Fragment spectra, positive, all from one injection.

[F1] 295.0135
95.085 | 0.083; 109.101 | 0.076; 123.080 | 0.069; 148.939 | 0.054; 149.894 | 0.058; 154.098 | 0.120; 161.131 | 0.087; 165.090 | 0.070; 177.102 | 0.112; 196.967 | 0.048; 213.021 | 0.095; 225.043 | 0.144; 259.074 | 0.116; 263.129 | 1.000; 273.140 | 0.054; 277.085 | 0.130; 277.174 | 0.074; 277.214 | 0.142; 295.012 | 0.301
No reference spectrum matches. Formula: undetermined. Retention 5.3 min.

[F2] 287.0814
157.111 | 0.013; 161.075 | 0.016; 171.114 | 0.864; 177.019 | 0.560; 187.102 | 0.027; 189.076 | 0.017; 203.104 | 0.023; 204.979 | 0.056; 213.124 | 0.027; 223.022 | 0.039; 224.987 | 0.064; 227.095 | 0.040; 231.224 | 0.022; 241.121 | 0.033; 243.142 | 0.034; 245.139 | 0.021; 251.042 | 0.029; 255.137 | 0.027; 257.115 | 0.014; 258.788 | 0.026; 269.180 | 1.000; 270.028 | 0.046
Ion formula probably C9H21O6P2+. A better scan would help confirm this. Much of the strong signal is not assigned to this ion. Retention 5.5 min.

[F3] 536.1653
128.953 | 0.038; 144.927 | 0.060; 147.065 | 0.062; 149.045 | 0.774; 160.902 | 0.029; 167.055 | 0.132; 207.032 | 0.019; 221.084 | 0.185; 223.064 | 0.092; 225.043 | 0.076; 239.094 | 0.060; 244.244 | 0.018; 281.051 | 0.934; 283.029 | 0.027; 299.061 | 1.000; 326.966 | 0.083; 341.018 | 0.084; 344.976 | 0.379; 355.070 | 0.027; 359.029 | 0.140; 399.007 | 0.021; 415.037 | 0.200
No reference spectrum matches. Formula: undetermined. Low-mass fragments fit 149.045 C5H9O5+, 147.065 C6H11O4+. Retention 5.5 min.

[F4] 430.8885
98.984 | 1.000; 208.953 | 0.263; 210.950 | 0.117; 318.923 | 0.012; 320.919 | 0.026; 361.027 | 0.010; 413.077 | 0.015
Reads as inorganic or metal-containing ion. (p = 0.80). Retention 5.7 min.

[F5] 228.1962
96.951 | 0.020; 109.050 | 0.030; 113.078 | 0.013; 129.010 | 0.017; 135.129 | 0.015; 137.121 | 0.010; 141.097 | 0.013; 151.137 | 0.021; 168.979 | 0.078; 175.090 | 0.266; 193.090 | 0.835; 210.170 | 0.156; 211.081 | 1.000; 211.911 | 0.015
Composition C13H26NO2+; not identified further. A better scan would help confirm this. Much of the strong signal is not assigned to this ion. Retention 5.7 min.

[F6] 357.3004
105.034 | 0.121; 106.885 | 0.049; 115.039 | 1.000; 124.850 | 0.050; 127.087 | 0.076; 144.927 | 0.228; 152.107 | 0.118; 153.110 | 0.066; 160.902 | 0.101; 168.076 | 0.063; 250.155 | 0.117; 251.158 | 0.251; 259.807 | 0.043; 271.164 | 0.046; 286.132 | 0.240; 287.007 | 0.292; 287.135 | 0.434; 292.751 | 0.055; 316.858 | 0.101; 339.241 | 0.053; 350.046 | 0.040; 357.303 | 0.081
C21H41O4+; most likely C21H40O4 as [M+H]+. No structure assigned. Much of the strong signal is not assigned to this ion. Retention 5.9 min.

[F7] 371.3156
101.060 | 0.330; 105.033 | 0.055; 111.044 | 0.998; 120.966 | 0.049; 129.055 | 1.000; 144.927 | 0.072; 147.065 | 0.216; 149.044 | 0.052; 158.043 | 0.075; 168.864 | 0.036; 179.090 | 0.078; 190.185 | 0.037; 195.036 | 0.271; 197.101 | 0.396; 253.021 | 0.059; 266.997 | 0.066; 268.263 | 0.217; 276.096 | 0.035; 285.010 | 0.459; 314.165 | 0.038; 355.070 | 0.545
Likely Di(2-ethylhexyl) adipate, CCCCC(CC)COC(=O)CCCCC(=O)OCC(CC)CCCC (C22H42O4, [M+H]+). Likely class: Fatty Acyls. A better scan would help confirm this. (p = 0.72). Retention 6.1 min.
Candidates for C22H42O4 [M+H]+, with the chance of each: Di(2-ethylhexyl) adipate, CCCCC(CC)COC(=O)CCCCC(=O)OCC(CC)CCCC (0.72); Dioctyl adipate, CCCCCCCCOC(=O)CCCCC(=O)OCCCCCCCC (0.04); other (0.24)
Annotated peaks: m/z 101.060 C5H9O2+; m/z 105.033 C7H5O+; m/z 111.044 C6H7O2+; m/z 129.055 C6H9O3+; m/z 147.065 C6H11O4+

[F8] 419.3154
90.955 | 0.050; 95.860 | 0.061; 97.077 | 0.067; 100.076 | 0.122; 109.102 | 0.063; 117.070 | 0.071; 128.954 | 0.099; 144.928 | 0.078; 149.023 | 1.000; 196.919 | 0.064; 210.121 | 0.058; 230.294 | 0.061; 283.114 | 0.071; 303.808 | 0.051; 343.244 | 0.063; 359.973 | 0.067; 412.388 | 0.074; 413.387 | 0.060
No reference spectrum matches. Formula: undetermined. Low-mass fragments fit 117.070 C9H9+, 109.102 C8H13+, 100.076 C5H10NO+, 97.077 C5H9N2+. Retention 6.1 min.

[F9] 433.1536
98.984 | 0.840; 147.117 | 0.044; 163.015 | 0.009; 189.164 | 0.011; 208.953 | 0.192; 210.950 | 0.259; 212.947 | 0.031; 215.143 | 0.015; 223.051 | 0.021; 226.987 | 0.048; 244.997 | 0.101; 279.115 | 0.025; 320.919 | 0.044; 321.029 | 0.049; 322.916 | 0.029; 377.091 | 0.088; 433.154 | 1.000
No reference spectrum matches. Formula: undetermined. Mass differences fit C4H8 to 377.091. Low-mass fragments fit 147.117 C11H15+. Retention 6.2 min.

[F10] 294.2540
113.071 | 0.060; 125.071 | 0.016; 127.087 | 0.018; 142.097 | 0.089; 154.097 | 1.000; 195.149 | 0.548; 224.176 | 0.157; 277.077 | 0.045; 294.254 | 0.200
Ion formula probably C17H32N3O+. (p = 0.50). Retention 6.2 min.
Annotated peaks: m/z 113.071 C5H9N2O+; m/z 142.097 C6H12N3O+; m/z 154.097 C7H12N3O+; m/z 195.149 C11H19N2O+; m/z 224.176 C12H22N3O+; m/z 294.254 precursor

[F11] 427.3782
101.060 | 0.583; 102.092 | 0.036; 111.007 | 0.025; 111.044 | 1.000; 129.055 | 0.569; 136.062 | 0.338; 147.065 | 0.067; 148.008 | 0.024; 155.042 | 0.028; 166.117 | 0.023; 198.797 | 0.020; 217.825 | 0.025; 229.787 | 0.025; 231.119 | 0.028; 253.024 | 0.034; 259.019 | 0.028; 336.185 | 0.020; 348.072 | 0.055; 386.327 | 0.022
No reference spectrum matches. Tentative formulas, best first: C26H51O4+ 0.80. If right, neutral C26H50O4, [M+H]+. Under C26H51O4+: assigned ions: 147.065 C6H11O4+, 129.055 C6H9O3+, 111.044 C6H7O2+, 101.060 C5H9O2+. Retention 6.3 min.

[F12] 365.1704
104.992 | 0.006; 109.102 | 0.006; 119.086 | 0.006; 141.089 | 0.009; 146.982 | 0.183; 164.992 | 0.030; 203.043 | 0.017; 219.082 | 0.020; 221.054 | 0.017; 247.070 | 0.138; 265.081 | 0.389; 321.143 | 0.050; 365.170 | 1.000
Likely bis(2-butoxyethyl) 2-hydroxyethyl phosphate, CCCCOCCOP(=O)(OCCO)OCCOCCCC (C14H31O7P, [M+Na]+). Likely class: Organic phosphoric acids and derivatives. (p = 0.74). Retention 6.3 min.
Candidates for C14H31O7P [M+Na]+, with the chance of each: bis(2-butoxyethyl) 2-hydroxyethyl phosphate, CCCCOCCOP(=O)(OCCO)OCCOCCCC (0.74); other (0.26)
Annotated peaks: m/z 146.982 C2H5NaO4P+; m/z 164.992 C2H7NaO5P+; m/z 221.054 C6H15NaO5P+; m/z 247.070 C8H17NaO5P+; m/z 265.081 C8H19NaO6P+; m/z 321.143 C12H27NaO6P+; m/z 365.170 precursor

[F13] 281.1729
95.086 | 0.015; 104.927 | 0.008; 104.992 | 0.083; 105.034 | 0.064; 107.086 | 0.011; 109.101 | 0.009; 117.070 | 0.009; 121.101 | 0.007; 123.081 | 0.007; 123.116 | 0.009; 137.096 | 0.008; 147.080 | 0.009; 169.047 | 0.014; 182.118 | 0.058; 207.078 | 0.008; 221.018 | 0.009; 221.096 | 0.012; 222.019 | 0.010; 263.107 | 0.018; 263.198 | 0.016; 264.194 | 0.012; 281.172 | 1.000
Ion formula probably C14H26NaO4+. This spectrum alone may not be enough to confirm it. Retention 6.5 min.

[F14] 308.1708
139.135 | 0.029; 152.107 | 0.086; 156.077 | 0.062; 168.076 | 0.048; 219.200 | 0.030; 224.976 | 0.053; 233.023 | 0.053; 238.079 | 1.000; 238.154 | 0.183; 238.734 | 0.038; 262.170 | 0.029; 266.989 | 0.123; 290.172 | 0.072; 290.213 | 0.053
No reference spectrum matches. Formula: undetermined. Low-mass fragments fit 156.077 C6H10N3O2+. Retention 6.5 min.

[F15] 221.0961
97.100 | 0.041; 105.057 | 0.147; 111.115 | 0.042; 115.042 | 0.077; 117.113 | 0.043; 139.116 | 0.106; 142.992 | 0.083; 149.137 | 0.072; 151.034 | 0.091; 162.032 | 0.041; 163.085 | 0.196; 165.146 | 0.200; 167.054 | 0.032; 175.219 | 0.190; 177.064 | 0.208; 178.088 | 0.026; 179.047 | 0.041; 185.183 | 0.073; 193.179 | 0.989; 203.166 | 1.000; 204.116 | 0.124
Composition C16H13O+; not identified further. A better scan would help confirm this. Much of the strong signal is not assigned to this ion. Retention 6.9 min.

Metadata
Species: Homo sapiens
MS platform: LTQ Orbitrap Velos
Sample: treatment: mock infection; extract: MPLEx chloroform/methanol, organic phase (lipids); material: cultured lung cells, lipid extract; time: 36 h; strain: Calu-3; method: lipidomics LC-MS/MS, positive mode, C18 column, LTQ Orbitrap Velos
Title: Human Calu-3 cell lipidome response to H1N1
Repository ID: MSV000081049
